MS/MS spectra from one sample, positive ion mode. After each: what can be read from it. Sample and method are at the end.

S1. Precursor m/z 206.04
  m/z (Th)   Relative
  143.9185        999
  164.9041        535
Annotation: Reads as inorganic or metal-containing ion. This scan alone may not settle the call. Retention 51 s.

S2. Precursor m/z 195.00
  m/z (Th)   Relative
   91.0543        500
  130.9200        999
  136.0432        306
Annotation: Reads as inorganic or metal-containing ion. This scan alone may not settle the call. Retention 45 s.

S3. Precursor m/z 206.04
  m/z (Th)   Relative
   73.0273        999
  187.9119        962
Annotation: Reads as inorganic or metal-containing ion. This scan alone may not settle the call. Retention 41 s.

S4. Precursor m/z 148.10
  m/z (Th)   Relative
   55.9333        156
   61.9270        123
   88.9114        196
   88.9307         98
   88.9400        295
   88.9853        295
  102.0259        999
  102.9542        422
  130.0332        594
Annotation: Reads as inorganic or metal-containing ion. This scan alone may not settle the call. Retention 44 s.

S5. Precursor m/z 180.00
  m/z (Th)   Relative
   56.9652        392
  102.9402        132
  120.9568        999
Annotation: Reads as inorganic or metal-containing ion. This scan alone may not settle the call. Retention 45 s.

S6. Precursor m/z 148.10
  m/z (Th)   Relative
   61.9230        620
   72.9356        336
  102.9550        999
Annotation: Reads as inorganic or metal-containing ion. This scan alone may not settle the call. Retention 51 s.

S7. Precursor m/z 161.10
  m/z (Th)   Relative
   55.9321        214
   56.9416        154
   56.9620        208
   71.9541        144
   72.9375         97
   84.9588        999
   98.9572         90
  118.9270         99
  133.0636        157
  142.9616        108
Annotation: Reads as inorganic or metal-containing ion. This scan alone may not settle the call. Retention 51 s.

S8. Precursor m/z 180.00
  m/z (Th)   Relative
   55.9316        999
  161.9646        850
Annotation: Reads as inorganic or metal-containing ion. This scan alone may not settle the call. Retention 42 s.

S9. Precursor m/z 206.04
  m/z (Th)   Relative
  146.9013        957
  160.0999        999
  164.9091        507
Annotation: Reads as inorganic or metal-containing ion. This scan alone may not settle the call. Retention 48 s.

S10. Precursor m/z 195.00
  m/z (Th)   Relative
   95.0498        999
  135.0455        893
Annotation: Reads as inorganic or metal-containing ion. This scan alone may not settle the call. Retention 47 s.

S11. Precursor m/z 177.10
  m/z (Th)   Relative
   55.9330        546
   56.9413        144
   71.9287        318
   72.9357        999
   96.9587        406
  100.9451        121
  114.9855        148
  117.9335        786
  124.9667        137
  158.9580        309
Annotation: Reads as inorganic or metal-containing ion. Retention 42 s.

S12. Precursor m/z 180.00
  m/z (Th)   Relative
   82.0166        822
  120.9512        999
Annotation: Reads as inorganic or metal-containing ion. This scan alone may not settle the call. Retention 40 s.

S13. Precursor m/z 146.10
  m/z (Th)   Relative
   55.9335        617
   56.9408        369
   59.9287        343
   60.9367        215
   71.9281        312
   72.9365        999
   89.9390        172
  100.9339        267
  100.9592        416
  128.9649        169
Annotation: Reads as inorganic or metal-containing ion. Retention 39 s.

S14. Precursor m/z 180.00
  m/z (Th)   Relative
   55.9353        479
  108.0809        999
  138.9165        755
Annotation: Reads as inorganic or metal-containing ion. Retention 49 s.

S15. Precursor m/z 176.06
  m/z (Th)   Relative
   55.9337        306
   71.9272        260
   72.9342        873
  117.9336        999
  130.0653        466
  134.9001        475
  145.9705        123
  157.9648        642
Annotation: Reads as inorganic or metal-containing ion. This scan alone may not settle the call. Retention 38 s.

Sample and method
Acquired on: ABI Sciex 5600 TripleTOF
Run type: standard
Sample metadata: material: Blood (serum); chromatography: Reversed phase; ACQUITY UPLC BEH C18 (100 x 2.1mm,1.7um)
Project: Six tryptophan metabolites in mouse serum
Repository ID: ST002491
